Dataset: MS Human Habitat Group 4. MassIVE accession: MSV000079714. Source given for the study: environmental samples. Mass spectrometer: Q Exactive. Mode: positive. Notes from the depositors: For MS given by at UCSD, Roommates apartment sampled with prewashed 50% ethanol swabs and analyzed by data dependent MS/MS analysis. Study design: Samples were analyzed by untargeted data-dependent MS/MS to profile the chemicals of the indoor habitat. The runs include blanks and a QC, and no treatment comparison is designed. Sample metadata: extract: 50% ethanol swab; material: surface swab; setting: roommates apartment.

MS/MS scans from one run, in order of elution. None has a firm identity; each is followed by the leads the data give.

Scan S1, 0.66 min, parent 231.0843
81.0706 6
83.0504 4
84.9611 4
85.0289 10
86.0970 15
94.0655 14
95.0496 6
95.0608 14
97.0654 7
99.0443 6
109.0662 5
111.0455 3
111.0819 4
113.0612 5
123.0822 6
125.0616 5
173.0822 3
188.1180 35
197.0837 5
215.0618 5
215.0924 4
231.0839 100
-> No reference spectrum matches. No formula scored well. Small ions: 95.0608 C5H7N2+, 95.0496 C6H7O+, 94.0655 C6H8N+.

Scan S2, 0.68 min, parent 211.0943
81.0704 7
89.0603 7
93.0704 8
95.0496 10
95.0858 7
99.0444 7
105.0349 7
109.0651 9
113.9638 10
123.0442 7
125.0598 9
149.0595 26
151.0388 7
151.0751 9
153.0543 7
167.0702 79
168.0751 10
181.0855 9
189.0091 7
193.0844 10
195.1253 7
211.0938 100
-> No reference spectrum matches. Candidate ion formulas, none certain: C9H16NaO4+ (score 0.12, explains 74%). Neutral losses: H2O to 193.0844. Small ions: 99.0444 C5H7O2+, 95.0858 C7H11+, 89.0603 C4H9O2+, 81.0704 C6H9+.

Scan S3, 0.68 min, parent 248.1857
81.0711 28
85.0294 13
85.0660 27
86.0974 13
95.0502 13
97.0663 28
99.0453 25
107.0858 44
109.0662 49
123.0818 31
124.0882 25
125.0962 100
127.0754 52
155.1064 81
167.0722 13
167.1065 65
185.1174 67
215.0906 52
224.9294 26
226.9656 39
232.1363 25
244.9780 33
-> Tentative composition C12H26NO4+. A better scan would help confirm this.

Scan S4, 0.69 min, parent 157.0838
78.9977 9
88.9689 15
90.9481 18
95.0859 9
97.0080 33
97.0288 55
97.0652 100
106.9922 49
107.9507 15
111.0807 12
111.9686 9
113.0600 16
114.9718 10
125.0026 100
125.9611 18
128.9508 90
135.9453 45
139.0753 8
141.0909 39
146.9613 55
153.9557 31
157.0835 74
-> Tentative composition C6H14NaO3+. This spectrum alone may not be enough to confirm it. Much of the strong signal is not assigned to this ion.

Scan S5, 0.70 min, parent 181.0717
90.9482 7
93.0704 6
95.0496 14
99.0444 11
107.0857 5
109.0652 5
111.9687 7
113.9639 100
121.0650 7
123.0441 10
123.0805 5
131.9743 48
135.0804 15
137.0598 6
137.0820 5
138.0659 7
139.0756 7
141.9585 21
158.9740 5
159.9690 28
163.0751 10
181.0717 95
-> Tentative composition C7H9N4O2+. Much of the strong signal is not assigned to this ion.

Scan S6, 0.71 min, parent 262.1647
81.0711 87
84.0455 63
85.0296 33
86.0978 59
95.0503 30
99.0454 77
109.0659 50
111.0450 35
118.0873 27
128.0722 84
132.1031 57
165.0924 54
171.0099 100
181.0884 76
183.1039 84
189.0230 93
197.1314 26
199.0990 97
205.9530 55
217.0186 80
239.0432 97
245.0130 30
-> Composition C12H24NO5+; not identified further. A better scan would help confirm this.

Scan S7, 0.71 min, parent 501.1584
137.0599 4 C8H9O2+
140.0683 4
169.0483 1
206.0546 4 C9H11NaO4+•
207.0647 3 C11H11O4+
221.0839 1
251.1035 1
273.1353 1
282.0246 1
289.0702 1
317.0842 16 C11H18NaO9+
318.0930 2
369.1212 3
370.1245 1
501.1577 100 precursor
-> [M+Na]+ of C20H30O13; a weak lead is COc1cc(OC)c(OC2OC(COC3OCC(O)(CO)C3O)C(O)C(O)C2O)c(OC)c1 or something close to it. Class: Organooxygen compounds.

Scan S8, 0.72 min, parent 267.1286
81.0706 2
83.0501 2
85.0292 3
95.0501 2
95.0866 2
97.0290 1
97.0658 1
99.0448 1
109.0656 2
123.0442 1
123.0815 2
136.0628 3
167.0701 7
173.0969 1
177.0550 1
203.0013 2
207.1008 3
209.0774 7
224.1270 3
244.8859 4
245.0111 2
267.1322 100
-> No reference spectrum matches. No formula scored well.

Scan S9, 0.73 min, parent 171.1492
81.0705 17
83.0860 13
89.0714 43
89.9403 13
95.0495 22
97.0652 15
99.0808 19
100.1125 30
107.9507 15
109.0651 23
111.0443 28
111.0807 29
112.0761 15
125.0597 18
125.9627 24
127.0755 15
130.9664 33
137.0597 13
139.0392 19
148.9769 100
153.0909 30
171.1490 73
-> Tentative composition C9H19N2O+. Much of the strong signal is not assigned to this ion.

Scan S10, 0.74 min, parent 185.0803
81.0704 40 C6H9+
95.0860 23 C7H11+ (loss of C2H2O4)
97.0652 34 C6H9O+ (loss of C3H4O3)
98.0605 34
99.0808 22 C6H11O+ (loss of C3H2O3)
102.0917 31
109.0651 49 C7H9O+ (loss of C2H4O3)
117.9800 36
121.0650 34 C8H9O+ (loss of CH2O2 + H2O)
123.0821 28
123.9455 23
125.0598 100 C7H9O2+ (loss of C2H4O2)
126.0915 32
127.0770 22
139.0753 36 C8H11O2+ (loss of CH2O2)
141.0910 48 C8H13O2+ (loss of CO2)
149.0597 22 C9H9O2+ (loss of 2 H2O)
153.0548 25 C8H9O3+ (loss of CH4O)
163.9401 40
167.0704 24 C9H11O3+ (loss of H2O)
181.9508 31
185.0801 27 precursor
-> Likely formula C9H12O4 ([M+H]+, ion C9H13O4+).
Chance of each structure for C9H12O4 [M+H]+: Vanylglycol, COc1cc(C(O)CO)ccc1O, p=0.15; something else, p=0.85

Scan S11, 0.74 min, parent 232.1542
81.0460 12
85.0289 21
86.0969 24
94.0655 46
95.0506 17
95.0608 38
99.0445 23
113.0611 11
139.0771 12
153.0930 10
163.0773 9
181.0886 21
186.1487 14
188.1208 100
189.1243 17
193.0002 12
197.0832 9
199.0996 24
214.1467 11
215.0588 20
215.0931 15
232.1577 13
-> Tentative composition C11H22NO4+. Much of the strong signal is not assigned to this ion.

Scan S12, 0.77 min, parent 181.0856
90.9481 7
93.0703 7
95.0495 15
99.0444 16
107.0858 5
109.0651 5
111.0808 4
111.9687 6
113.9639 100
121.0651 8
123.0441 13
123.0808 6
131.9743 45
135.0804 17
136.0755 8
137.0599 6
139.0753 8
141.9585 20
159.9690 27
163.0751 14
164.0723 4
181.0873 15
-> Tentative composition C10H13O3+. Much of the strong signal is not assigned to this ion.

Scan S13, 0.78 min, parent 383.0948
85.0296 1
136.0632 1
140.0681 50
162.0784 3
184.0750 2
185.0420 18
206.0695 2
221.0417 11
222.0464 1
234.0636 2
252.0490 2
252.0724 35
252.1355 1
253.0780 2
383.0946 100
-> Tentative composition C15H20NaO10+.

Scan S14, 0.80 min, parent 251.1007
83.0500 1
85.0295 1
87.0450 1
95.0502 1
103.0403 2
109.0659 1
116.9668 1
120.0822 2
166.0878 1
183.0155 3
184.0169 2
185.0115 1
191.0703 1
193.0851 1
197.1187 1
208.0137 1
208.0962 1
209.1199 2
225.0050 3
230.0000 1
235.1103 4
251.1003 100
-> Tentative composition C10H16N2NaO4+. This ion alone may not settle the call.

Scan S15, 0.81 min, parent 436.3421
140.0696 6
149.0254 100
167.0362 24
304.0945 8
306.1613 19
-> Likely formula C26H42O4 ([M+NH4]+, ion C26H46NO4+).

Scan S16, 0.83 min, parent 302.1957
81.0704 7 C6H9+
84.0819 4
86.0976 4
102.0917 100 C5H12NO+
103.0950 7
123.0440 20 C7H7O2+
123.1170 31 C9H15+
124.1215 4
128.1084 5
137.0596 8 C8H9O2+
139.0388 12 C7H7O3+
141.0560 3
147.0439 13 C9H7O2+
151.0389 60 C8H7O3+
152.0440 4
153.0563 4
163.0386 5 C9H7O3+
165.0543 9 C9H9O3+
181.0491 7
193.0491 6
285.0786 3
302.1958 84 precursor
-> [M+H]+ of C15H27NO5, probably CC1(C)CC(OC(=O)CCC(=O)O)CC(C)(C)N1CCO.
Chance of each structure for C15H27NO5 [M+H]+: CC1(C)CC(OC(=O)CCC(=O)O)CC(C)(C)N1CCO, p=0.71; something else, p=0.29

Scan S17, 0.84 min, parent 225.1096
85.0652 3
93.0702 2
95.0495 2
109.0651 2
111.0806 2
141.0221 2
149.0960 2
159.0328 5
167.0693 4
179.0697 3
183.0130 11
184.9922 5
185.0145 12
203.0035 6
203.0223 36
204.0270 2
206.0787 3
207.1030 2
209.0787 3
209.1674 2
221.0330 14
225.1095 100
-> Likely formula C10H18O4 ([M+Na]+, ion C10H18NaO4+).

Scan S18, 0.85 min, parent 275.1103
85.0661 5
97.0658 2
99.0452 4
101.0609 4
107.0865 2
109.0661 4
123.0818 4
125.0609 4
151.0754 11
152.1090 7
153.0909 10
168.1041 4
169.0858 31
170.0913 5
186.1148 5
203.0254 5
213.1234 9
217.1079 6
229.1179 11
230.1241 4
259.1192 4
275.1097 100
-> Tentative composition C10H20NaO7+. A better scan would help confirm this.

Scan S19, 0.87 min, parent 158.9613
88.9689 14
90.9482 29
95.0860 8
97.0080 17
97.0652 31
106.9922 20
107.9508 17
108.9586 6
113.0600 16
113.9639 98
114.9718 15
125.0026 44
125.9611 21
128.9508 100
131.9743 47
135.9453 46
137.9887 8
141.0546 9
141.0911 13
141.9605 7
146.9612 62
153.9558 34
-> Reads as inorganic or metal-containing ion.

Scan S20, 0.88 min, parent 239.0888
89.0602 100 C4H9O2+
90.0635 6
95.0495 3
101.0602 4 C5H9O2+
111.0443 5 C6H7O2+
129.0546 4 C6H9O3+
133.0859 45 C6H13O3+
134.0888 4
151.0965 4 C6H15O4+ (loss of C4HNaO)
152.9837 3
154.9990 4
173.0097 4
177.1128 4
195.1225 14
196.0259 4
197.0285 4
203.0223 5
203.0909 4
216.9997 4
217.9981 7
221.0787 3
239.0886 39 precursor
-> Tentative composition C10H16NaO5+. This ion alone may not settle the call.

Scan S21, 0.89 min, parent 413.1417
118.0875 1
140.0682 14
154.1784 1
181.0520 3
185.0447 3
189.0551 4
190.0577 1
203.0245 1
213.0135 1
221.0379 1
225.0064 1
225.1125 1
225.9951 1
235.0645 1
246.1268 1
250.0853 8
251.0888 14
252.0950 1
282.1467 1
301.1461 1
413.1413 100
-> Composition C17H26NaO10+; not identified further. A better scan would help confirm this.

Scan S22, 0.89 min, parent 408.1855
167.0702 100 C9H11O3+
168.0760 13
181.0883 2
193.0861 5 C11H13O3+
211.0965 16 C11H15O4+
212.1029 2
229.1071 9 C11H17O5+
-> [M+NH4]+ of C17H26O10; a weak lead is COc1cc(CC(O)CO)cc(OC)c1OC1OC(CO)C(O)C(O)C1O or something close to it.
Chance of each structure for C17H26O10 [M+NH4]+: COc1cc(CC(O)CO)cc(OC)c1OC1OC(CO)C(O)C(O)C1O, p=0.53; Todatriol glucoside, COc1cc(CC(O)COC2OC(CO)C(O)C(O)C2O)cc(O)c1OC, p=0.10; COc1cc(CC(O)COC2OC(CO)C(O)C(O)C2O)cc(OC)c1O, p=0.06; something else, p=0.31
